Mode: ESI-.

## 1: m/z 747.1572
<109.030, 0.28> <C6H5O2->; <185.025, 0.19>; <186.032, 0.05>; <221.061, 0.05> <C15H9O2->; <249.056, 0.10> <C16H9O3->; <251.035, 0.05>; <252.043, 0.04>; <265.051, 0.07> <C16H9O4->; <267.066, 0.04>; <277.050, 0.12> <C17H9O4->; <279.030, 0.13>; <280.038, 0.05>; <293.046, 0.10> <C17H9O5->; <295.061, 0.19> <C17H11O5->; <321.041, 1.00>; <322.044, 0.06>; <339.051, 0.24> <C18H11O7->; <549.104, 0.36> <C28H21O12->
ID: [M-H]- of C37H32O17; a weak lead is COC(=O)C(Cc1cc(O)c(O)c(O)c1)OC(=O)C=Cc1ccc(O)c2c1C(C(=O)OC(Cc1ccc(O)c(O)c1)C(=O)O)C(c1ccc(O)c(O)c1)O2 or something close to it. Estimated probability 0.51. CE 27.5.

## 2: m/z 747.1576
<72.993, 0.13> <C2HO3->; <133.030, 0.05> <C8H5O2->; <135.045, 0.17> <C8H7O2->; <161.025, 0.18> <C9H5O3->; <179.035, 0.08> <C9H7O4->; <229.051, 0.05> <C13H9O4->; <243.030, 0.06> <C13H7O5->; <257.046, 0.08> <C14H9O5->; <258.053, 0.07>; <259.061, 0.10> <C14H11O5->; <260.069, 0.10>; <273.077, 0.09> <C15H13O5->; <333.062, 0.10> <C16H13O8->; <334.069, 0.06>; <408.070, 0.06>; <423.094, 1.00> <C19H19O11->; <424.097, 0.06>; <585.125, 0.35> <C28H25O14->
ID: Ion formula probably C37H31O17-. Estimated probability 0.63. CE 27.5.

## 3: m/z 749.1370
<72.993, 0.16> <C2HO3->; <93.035, 0.17> <C6H5O->; <109.030, 0.66> <C6H5O2->; <121.030, 0.48> <C7H5O2->; <123.045, 0.17> <C7H7O2->; <133.030, 0.26> <C8H5O2->; <135.046, 0.15> <C8H7O2->; <137.025, 1.00> <C7H5O3->; <149.025, 0.24> <C8H5O3->; <151.040, 0.43> <C8H7O3->; <161.025, 0.43> <C9H5O3->; <177.019, 0.19> <C9H5O4->; <179.035, 0.21> <C9H7O4->; <193.014, 0.49> <C9H5O5->; <211.025, 0.17> <C9H7O6->; <241.051, 0.11> <C14H9O4->; <339.051, 0.10> <C18H11O7->; <359.077, 0.10> <C18H15O8->
ID: Ion formula probably C36H29O18-. Estimated probability 0.65. CE 27.5.

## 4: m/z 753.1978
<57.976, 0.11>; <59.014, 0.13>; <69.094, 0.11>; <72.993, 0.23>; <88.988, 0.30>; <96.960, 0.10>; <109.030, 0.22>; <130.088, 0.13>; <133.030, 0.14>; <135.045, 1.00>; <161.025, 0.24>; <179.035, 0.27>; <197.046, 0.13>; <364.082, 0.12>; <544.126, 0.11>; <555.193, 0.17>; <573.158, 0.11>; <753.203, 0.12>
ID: Fragments with one fitting formula: 130.088 C6H12NO2-, 109.030 C6H5O2-, 72.993 C2HO3-, 59.014 C2H3O2-. CE 27.5.

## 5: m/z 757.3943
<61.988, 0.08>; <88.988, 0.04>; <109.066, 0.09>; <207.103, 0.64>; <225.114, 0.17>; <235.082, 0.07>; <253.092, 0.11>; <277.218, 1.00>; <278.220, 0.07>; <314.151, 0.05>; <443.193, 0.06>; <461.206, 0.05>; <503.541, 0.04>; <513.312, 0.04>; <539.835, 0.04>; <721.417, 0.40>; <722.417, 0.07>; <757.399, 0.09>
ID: Neutral losses: HCl to 721.417. Fragments with one fitting formula: 109.066 C7H9O-. CE 27.5.

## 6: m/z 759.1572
<72.993, 0.50> <C2HO3->; <108.022, 0.31> <C6H4O2-•>; <123.045, 0.38> <C7H7O2->; <135.045, 0.97> <C8H7O2->; <145.030, 0.33> <C9H5O2->; <179.035, 0.34> <C9H7O4->; <185.025, 0.62>; <197.046, 0.85> <C9H9O5->; <266.058, 0.17> <C16H10O4-•>; <277.051, 0.23> <C17H9O4->; <292.038, 0.17>; <293.046, 0.29> <C17H9O5->; <294.053, 0.39> <C17H10O5-•>; <309.077, 1.00> <C18H13O5->; <335.056, 0.96> <C19H11O6->; <353.067, 0.75> <C19H13O7->; <507.130, 0.30> <C27H23O10->; <533.109, 0.47> <C28H21O11->
ID: Ion formula probably C38H31O17-. Estimated probability 0.85. CE 27.5.

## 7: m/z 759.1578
<60.993, 0.19> <CHO3->; <88.988, 0.94> <C2HO4->; <108.022, 0.33> <C6H4O2-•>; <109.030, 0.21> <C6H5O2->; <123.045, 0.29> <C7H7O2->; <135.045, 0.17> <C8H7O2->; <159.045, 0.16> <C10H7O2->; <185.025, 0.51>; <186.032, 0.14> <C11H6O3-•>; <197.046, 0.17> <C9H9O5->; <265.051, 0.20> <C16H9O4->; <293.046, 0.22> <C17H9O5->; <294.053, 0.20> <C17H10O5-•>; <295.061, 0.13>; <309.077, 0.76> <C18H13O5->; <321.041, 0.32>; <339.051, 0.40> <C18H11O7->; <353.067, 1.00> <C19H13O7->
ID: Ion formula probably C38H31O17-. Estimated probability 0.82. CE 27.5.

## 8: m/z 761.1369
<72.993, 0.13> <C2HO3->; <88.988, 0.07> <C2HO4->; <109.030, 0.04>; <123.046, 0.04> <C7H7O2->; <133.030, 0.18> <C8H5O2->; <135.045, 0.19> <C8H7O2->; <149.025, 0.09> <C8H5O3->; <150.033, 0.07>; <161.025, 1.00> <C9H5O3->; <162.028, 0.04>; <179.035, 0.15> <C9H7O4->; <197.045, 0.15> <C9H9O5->; <267.066, 0.08> <C16H11O4->; <311.057, 0.15> <C17H11O6->; <313.073, 0.05> <C17H13O6->; <359.078, 0.41> <C18H15O8->; <360.081, 0.03>; <671.142, 0.02>
ID: Likely formula C37H30O18 ([M-H]-, ion C37H29O18-). Estimated probability 0.75. CE 27.5.

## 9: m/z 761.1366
<60.993, 0.05> <CHO3->; <72.993, 0.12> <C2HO3->; <88.988, 0.13> <C2HO4->; <109.030, 0.04>; <123.045, 0.03>; <133.030, 0.17> <C8H5O2->; <135.045, 0.17> <C8H7O2->; <149.025, 0.08> <C8H5O3->; <150.033, 0.08>; <161.025, 1.00> <C9H5O3->; <162.029, 0.02>; <179.035, 0.14> <C9H7O4->; <197.046, 0.18> <C9H9O5->; <267.066, 0.11> <C16H11O4->; <311.057, 0.15> <C17H11O6->; <313.072, 0.05> <C17H13O6->; <359.078, 0.45> <C18H15O8->; <521.109, 0.03>
ID: Likely formula C37H30O18 ([M-H]-, ion C37H29O18-). Estimated probability 0.75. CE 27.5.

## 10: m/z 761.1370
<60.993, 0.03>; <72.993, 0.10> <C2HO3->; <88.988, 0.12> <C2HO4->; <109.031, 0.02>; <123.045, 0.04>; <133.030, 0.19> <C8H5O2->; <135.045, 0.27> <C8H7O2->; <149.025, 0.02>; <161.025, 1.00> <C9H5O3->; <162.028, 0.03>; <179.035, 0.19> <C9H7O4->; <197.046, 0.17> <C9H9O5->; <267.067, 0.07> <C16H11O4->; <311.056, 0.19> <C17H11O6->; <313.071, 0.02>; <359.078, 0.53> <C18H15O8->; <360.080, 0.02>; <491.094, 0.02>
ID: Likely formula C37H30O18 ([M-H]-, ion C37H29O18-). Estimated probability 0.75. CE 27.5.

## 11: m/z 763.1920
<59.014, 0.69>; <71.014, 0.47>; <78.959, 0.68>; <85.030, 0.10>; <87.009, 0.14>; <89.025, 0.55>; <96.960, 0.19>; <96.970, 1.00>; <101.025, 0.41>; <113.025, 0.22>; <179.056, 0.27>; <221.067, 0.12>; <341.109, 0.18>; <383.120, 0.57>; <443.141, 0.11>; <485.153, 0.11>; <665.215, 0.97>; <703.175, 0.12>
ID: Neutral losses: H3PO4 to 665.215. Fragments with one fitting formula: 113.025 C5H5O3-, 101.025 C4H5O3-, 89.025 C3H5O3-, 87.009 C3H3O3-, 85.030 C4H5O2-, 71.014 C3H3O2-, 59.014 C2H3O2-. Possible markers: 113.025 (hexuronic acid or hexose fragment), 89.025 (lactate). CE 27.5.

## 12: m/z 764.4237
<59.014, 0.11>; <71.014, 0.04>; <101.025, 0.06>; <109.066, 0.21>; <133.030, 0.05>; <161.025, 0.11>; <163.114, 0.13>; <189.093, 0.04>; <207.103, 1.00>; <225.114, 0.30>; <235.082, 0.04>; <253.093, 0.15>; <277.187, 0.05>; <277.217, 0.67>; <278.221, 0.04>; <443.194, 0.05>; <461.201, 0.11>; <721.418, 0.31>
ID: Neutral losses: HNCO to 721.418. Fragments with one fitting formula: 163.114 C11H15O-, 109.066 C7H9O-, 101.025 C4H5O3-, 59.014 C2H3O2-. CE 27.5.

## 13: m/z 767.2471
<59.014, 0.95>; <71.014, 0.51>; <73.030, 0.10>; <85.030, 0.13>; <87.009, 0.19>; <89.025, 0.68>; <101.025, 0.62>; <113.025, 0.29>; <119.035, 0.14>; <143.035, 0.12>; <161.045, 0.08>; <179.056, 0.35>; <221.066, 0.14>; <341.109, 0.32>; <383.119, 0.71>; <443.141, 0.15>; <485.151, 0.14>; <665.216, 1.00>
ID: Possibly a dimer of the ion at 383.119. Neutral losses: C12H20O10 to 443.141. Fragments with one fitting formula: 143.035 C6H7O4-, 113.025 C5H5O3-, 101.025 C4H5O3-, 89.025 C3H5O3-, 87.009 C3H3O3-, 85.030 C4H5O2-, 73.030 C3H5O2-, 71.014 C3H3O2-, 59.014 C2H3O2-. Possible markers: 113.025 (hexuronic acid or hexose fragment), 89.025 (lactate). CE 27.5.

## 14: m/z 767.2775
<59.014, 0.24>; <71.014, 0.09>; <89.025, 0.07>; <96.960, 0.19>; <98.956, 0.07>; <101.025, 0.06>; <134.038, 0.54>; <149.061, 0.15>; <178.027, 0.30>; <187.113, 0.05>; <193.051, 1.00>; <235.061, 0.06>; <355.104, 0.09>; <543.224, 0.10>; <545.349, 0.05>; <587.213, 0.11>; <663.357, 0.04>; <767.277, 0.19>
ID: Fragments with one fitting formula: 101.025 C4H5O3-, 89.025 C3H5O3-, 71.014 C3H3O2-, 59.014 C2H3O2-. CE 27.5.

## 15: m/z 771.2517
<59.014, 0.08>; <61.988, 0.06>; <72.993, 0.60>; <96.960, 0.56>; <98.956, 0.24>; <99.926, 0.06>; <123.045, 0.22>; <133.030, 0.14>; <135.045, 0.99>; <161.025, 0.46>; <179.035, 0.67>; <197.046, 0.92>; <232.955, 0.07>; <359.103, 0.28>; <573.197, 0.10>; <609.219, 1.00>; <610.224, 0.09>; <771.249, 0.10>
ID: Fragments with one fitting formula: 123.045 C7H7O2-, 72.993 C2HO3-, 59.014 C2H3O2-. CE 27.5.

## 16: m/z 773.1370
<72.993, 0.11> <C2HO3->; <109.030, 1.00> <C6H5O2->; <135.045, 0.14> <C8H7O2->; <159.045, 0.22> <C10H7O2->; <185.025, 0.49>; <186.032, 0.10> <C11H6O3-•>; <251.036, 0.18>; <269.082, 0.22> <C16H13O4->; <279.031, 0.09>; <280.037, 0.09>; <293.045, 0.09> <C17H9O5->; <295.062, 0.34> <C17H11O5->; <311.057, 0.16> <C17H11O6->; <313.071, 0.08>; <321.041, 0.40>; <329.068, 0.08> <C17H13O7->; <339.052, 0.51> <C18H11O7->; <357.062, 0.13> <C18H13O8->
ID: Likely formula C38H30O18 ([M-H]-, ion C38H29O18-). Estimated probability 0.76. CE 27.5.

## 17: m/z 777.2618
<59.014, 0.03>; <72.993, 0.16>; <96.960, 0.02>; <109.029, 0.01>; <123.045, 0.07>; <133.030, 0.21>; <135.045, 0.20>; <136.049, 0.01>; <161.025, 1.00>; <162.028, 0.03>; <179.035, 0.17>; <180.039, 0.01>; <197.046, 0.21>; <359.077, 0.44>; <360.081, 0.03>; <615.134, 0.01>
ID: Fragments with one fitting formula: 123.045 C7H7O2-, 72.993 C2HO3-. CE 27.5.

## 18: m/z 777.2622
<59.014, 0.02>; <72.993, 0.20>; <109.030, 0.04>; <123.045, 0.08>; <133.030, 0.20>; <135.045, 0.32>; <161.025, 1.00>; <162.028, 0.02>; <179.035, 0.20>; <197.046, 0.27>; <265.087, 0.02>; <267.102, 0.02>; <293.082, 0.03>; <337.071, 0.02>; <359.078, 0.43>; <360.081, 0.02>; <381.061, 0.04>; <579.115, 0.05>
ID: Fragments with one fitting formula: 123.045 C7H7O2-, 72.993 C2HO3-. CE 27.5.

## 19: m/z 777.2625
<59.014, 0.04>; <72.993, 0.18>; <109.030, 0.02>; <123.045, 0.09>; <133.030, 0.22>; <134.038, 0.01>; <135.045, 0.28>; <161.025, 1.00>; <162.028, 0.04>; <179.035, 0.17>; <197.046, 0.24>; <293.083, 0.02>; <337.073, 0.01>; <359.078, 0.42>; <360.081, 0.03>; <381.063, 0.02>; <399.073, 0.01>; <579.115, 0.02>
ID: Fragments with one fitting formula: 123.045 C7H7O2-, 72.993 C2HO3-. CE 27.5.

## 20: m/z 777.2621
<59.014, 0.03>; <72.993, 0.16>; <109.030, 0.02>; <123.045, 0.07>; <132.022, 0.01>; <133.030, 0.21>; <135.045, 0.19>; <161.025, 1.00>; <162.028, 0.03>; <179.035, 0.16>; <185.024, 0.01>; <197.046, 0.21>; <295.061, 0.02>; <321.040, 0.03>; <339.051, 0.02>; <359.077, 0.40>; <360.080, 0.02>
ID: Fragments with one fitting formula: 123.045 C7H7O2-, 72.993 C2HO3-. CE 27.5.

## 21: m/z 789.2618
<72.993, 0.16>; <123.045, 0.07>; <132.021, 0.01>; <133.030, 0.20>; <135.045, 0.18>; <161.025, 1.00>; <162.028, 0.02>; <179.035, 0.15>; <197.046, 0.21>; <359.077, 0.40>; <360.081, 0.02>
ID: Fragments with one fitting formula: 123.045 C7H7O2-, 72.993 C2HO3-. CE 27.5.

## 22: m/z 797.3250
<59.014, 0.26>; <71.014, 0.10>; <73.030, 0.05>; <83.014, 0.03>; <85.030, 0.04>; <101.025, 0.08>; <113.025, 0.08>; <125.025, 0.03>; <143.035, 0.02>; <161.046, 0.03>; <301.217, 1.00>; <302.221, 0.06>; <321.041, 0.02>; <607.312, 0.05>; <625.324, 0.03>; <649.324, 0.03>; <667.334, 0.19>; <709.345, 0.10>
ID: Fragments with one fitting formula: 113.025 C5H5O3-, 101.025 C4H5O3-, 73.030 C3H5O2-, 71.014 C3H3O2-, 59.014 C2H3O2-. CE 27.5.

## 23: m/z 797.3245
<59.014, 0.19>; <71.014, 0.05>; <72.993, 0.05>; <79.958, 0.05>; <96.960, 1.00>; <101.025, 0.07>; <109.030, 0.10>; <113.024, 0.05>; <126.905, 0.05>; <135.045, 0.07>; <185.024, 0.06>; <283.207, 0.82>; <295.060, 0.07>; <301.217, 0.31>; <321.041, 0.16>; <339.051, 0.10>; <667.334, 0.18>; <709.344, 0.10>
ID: Fragments with one fitting formula: 109.030 C6H5O2-, 101.025 C4H5O3-, 71.014 C3H3O2-, 59.014 C2H3O2-. CE 27.5.

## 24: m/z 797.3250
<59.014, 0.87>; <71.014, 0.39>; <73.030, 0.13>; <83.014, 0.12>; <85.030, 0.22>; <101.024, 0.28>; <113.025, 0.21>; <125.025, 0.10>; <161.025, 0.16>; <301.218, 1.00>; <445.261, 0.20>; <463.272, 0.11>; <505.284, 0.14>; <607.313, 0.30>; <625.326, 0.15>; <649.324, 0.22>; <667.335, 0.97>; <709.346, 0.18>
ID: Fragments with one fitting formula: 125.025 C6H5O3-, 113.025 C5H5O3-, 101.024 C4H5O3-, 85.030 C4H5O2-, 83.014 C4H3O2-, 73.030 C3H5O2-, 71.014 C3H3O2-, 59.014 C2H3O2-. Possible markers: 113.025 (hexuronic acid or hexose fragment). CE 27.5.

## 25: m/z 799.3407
<59.014, 1.00> <C2H3O2->; <71.014, 0.22> <C3H3O2->; <85.030, 0.05> <C4H5O2->; <89.025, 0.19> <C3H5O3->; <96.960, 0.04>; <101.025, 0.14> <C4H5O3->; <113.024, 0.06> <C5H5O3->; <119.035, 0.08> <C4H7O4->; <135.045, 0.04>; <161.025, 0.06> <C9H5O3->; <161.134, 0.03>; <163.113, 0.07> <C11H15O->; <187.113, 0.06> <C13H15O->; <207.103, 0.16> <C12H15O3->; <387.166, 0.70> <C18H27O9->; <575.286, 0.29> <C31H43O10->; <619.276, 0.29> <C32H43O12->; <799.340, 0.48> <precursor>
ID: Ion formula probably C38H55O18-. Estimated probability 0.56. CE 27.5.
